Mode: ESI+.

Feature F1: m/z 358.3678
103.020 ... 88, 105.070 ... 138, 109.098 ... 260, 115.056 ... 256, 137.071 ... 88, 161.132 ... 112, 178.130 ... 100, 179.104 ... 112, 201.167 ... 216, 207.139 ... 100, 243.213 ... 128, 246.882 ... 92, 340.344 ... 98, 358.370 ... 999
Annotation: By mass alone: 105.070 C8H9+. Elutes at 6.2 min.

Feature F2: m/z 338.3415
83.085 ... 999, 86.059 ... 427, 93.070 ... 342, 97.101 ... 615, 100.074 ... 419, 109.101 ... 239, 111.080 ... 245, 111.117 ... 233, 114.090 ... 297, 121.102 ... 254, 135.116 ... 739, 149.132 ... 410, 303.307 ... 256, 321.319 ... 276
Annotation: Likely formula C22H43NO ([M+H]+, ion C22H44NO+). Confidence 0.93. Elutes at 6.4 min.
Peak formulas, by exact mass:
  149.132 C11H17+ loss of C11H27NO
  135.116 C10H15+
  114.090 C6H12NO+
  111.117 C8H15+
  111.080 C7H11O+
  109.101 C8H13+
  97.101 C7H13+
  93.070 C7H9+
  83.085 C6H11+

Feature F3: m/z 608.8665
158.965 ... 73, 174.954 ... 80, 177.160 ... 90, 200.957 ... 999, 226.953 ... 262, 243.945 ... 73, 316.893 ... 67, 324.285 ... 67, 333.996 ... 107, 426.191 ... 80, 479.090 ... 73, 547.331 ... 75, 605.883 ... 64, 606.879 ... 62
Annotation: Likely inorganic or metal-containing ion. A better scan would help confirm this. Confidence 0.78. Elutes at 6.5 min.

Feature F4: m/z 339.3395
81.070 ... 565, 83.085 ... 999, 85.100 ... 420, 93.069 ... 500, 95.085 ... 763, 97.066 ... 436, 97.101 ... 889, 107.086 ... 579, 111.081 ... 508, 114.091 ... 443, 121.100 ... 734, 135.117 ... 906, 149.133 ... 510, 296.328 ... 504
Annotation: Tentative composition C21H43N2O+. A better scan would help confirm this. Confidence 0.77. Elutes at 6.5 min.
Peak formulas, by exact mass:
  149.133 C11H17+ loss of C10H26N2O
  135.117 C10H15+
  121.100 C9H13+
  114.091 C6H12NO+
  107.086 C8H11+
  97.101 C7H13+
  95.085 C7H11+
  93.069 C7H9+
  85.100 C6H13+
  83.085 C6H11+
  81.070 C6H9+

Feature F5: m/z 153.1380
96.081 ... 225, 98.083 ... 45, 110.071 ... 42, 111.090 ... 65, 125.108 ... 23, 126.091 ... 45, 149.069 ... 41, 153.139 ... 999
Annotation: Ion formula C9H17N2+; adduct and structure open. Elutes at 6.5 min.

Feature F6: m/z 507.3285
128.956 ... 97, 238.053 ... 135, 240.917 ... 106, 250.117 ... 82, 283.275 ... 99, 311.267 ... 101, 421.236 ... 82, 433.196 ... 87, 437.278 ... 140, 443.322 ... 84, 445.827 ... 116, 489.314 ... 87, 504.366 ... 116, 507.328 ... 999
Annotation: Tentative composition C29H47O7+. A better scan would help confirm this. Elutes at 6.6 min.

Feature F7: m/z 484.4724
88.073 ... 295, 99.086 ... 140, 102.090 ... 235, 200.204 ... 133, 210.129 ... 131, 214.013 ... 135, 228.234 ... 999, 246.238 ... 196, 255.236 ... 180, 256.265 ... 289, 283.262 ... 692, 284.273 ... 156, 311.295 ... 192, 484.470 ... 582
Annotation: Tentative composition C30H62NO3+. Elutes at 6.6 min.

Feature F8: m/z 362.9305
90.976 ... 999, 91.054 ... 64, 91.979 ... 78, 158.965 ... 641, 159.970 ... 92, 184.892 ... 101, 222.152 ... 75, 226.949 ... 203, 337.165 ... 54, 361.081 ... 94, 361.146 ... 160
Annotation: Likely inorganic or metal-containing ion. Confidence 0.80. Elutes at 6.6 min.

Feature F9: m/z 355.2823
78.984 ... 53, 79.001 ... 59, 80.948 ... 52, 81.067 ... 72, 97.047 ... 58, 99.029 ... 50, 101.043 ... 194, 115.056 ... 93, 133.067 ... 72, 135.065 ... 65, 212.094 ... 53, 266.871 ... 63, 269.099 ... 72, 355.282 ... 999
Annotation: Tentative composition C21H39O4+. A better scan would help confirm this. Elutes at 6.7 min.

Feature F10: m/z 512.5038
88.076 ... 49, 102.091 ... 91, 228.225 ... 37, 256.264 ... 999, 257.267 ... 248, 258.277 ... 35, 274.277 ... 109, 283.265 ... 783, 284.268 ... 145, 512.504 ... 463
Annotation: Ion formula C32H66NO3+; adduct and structure open. A better scan would help confirm this. Elutes at 6.7 min.

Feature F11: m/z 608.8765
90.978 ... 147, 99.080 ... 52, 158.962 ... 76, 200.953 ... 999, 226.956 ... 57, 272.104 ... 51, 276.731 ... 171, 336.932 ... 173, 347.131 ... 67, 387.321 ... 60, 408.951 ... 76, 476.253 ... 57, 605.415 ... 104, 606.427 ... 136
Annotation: Likely inorganic or metal-containing ion. A better scan would help confirm this. Confidence 0.78. Elutes at 6.7 min.

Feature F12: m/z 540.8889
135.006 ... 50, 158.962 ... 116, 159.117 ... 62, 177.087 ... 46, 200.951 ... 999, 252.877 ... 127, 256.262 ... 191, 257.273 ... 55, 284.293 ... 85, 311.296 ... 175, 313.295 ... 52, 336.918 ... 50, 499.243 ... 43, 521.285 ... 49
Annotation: Likely inorganic or metal-containing ion. A better scan would help confirm this. Confidence 0.73. Elutes at 6.8 min.

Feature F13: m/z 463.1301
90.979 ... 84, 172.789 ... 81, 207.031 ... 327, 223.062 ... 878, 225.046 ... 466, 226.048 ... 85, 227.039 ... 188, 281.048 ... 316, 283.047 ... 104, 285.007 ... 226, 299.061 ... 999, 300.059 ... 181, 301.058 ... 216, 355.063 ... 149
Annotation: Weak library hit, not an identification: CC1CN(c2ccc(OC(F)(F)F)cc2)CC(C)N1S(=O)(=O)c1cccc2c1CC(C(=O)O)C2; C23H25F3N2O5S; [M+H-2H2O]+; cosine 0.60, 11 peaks. Elutes at 6.8 min.

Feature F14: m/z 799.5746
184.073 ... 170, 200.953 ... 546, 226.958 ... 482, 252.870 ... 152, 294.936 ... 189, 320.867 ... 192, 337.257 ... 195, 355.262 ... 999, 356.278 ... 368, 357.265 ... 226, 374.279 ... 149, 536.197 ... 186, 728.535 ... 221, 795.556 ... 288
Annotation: Tentative composition C48H79O9+. A better scan would help confirm this. Much of the strong signal is not assigned to this ion. Elutes at 6.8 min.

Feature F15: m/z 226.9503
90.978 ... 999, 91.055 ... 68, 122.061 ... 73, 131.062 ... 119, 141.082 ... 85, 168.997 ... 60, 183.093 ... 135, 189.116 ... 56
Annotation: Probably not a sample metabolite as such: salt cluster ion, C3HO4F3Na3+. A better scan would help confirm this. Confidence 0.94. Elutes at 6.9 min.

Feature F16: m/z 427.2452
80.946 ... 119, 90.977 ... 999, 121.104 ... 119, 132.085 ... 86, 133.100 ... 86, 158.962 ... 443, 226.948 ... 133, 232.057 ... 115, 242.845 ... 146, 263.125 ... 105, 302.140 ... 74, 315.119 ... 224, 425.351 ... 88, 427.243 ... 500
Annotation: Tentative composition C24H36NaO5+. A better scan would help confirm this. Much of the strong signal is not assigned to this ion. Elutes at 6.9 min.

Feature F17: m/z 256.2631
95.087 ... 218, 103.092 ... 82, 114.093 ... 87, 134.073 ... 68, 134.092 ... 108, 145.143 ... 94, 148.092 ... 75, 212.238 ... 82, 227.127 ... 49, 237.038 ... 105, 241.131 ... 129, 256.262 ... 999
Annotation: Tentative composition C16H34NO+. Elutes at 6.9 min.

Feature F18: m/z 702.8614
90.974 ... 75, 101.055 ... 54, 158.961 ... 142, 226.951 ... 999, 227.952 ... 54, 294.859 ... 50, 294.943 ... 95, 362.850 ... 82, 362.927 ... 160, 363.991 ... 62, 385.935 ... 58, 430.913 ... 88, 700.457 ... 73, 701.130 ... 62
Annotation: Probably not a sample metabolite as such: salt cluster ion, C7H14O21P2Na9+. A better scan would help confirm this. Confidence 0.75. Elutes at 6.9 min.

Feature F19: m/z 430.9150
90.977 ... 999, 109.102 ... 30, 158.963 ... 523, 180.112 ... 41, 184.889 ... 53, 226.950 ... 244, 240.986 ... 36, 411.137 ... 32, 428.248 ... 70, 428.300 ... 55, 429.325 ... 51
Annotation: Probably not a sample metabolite as such: salt cluster ion, C6H6O12Na7+. Confidence 0.84. Elutes at 6.9 min.

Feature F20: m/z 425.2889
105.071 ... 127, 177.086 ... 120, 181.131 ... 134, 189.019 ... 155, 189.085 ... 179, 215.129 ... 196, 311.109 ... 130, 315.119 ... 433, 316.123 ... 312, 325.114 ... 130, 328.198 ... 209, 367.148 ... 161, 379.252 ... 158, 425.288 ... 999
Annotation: Tentative composition C22H42NaO6+. A better scan would help confirm this. Much of the strong signal is not assigned to this ion. Elutes at 6.9 min.

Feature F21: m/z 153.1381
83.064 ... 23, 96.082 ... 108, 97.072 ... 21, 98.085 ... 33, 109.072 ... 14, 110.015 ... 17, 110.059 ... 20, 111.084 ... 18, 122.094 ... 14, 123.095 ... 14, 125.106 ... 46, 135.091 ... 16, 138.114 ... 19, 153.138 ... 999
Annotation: Ion formula C9H17N2+; adduct and structure open. A better scan would help confirm this. Elutes at 7.0 min.

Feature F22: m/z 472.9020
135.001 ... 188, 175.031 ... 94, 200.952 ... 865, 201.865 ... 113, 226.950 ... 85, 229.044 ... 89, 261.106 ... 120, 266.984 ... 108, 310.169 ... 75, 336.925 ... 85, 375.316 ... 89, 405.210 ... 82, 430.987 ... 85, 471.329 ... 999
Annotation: Likely inorganic or metal-containing ion. A better scan would help confirm this. Confidence 0.78. Elutes at 7.0 min.

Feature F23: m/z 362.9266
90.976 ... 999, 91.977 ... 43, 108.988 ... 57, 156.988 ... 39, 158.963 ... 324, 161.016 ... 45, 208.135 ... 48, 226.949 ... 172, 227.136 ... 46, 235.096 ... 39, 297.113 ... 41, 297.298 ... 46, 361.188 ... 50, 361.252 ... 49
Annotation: Likely inorganic or metal-containing ion. Confidence 0.80. Elutes at 7.0 min.

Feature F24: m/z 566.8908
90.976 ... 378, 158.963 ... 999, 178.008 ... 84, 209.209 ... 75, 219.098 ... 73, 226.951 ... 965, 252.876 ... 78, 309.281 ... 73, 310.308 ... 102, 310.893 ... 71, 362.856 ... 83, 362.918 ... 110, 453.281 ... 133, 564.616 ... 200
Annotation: Likely inorganic or metal-containing ion. Confidence 0.80. Elutes at 7.0 min.

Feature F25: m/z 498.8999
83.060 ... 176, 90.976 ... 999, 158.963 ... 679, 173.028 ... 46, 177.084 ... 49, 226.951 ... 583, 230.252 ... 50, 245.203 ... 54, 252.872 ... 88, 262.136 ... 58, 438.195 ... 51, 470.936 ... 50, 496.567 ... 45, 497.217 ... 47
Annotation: Probably not a sample metabolite as such: salt cluster ion, C7H3O10F6Na6+. Confidence 0.96. Elutes at 7.0 min.

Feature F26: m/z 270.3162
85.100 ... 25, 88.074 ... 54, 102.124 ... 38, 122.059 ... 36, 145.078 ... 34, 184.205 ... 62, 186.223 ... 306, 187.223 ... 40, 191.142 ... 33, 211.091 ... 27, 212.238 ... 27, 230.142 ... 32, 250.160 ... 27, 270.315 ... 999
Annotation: Tentative composition C18H40N+. Elutes at 7.0 min.

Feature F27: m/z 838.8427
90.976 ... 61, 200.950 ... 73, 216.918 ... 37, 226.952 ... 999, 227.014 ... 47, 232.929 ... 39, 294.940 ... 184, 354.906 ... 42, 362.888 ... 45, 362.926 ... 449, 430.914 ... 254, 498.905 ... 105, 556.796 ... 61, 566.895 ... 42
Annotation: Probably not a sample metabolite as such: salt cluster ion, C12H12O24Na13+. Confidence 0.71. Elutes at 7.0 min.

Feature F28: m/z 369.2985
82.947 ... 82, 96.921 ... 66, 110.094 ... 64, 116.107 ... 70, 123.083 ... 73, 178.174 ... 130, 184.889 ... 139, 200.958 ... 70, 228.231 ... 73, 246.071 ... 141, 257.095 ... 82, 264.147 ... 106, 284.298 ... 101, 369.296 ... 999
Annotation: By mass alone: 116.107 C6H14NO+. Elutes at 7.0 min.

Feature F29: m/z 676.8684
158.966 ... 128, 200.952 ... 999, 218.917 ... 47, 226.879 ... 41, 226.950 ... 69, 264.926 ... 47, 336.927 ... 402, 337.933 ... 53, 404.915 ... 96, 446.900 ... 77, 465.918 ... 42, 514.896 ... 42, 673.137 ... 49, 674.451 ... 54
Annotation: Likely inorganic or metal-containing ion. Confidence 0.80. Elutes at 7.0 min.

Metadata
Source given for the study: multiple bacteria species
Instrument: maXis
Study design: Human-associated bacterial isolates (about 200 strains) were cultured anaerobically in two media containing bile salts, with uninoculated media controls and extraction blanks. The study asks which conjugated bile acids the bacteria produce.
Run details: material: bacterial culture; time: 72 h anaerobic incubation; method: polar C18 reverse phase, positive ESI, maXis Q-ToF; medium: reinforced clostridial medium with bile salts; strain: Clostridium sp. KLE 1755; extract: methanol
Title: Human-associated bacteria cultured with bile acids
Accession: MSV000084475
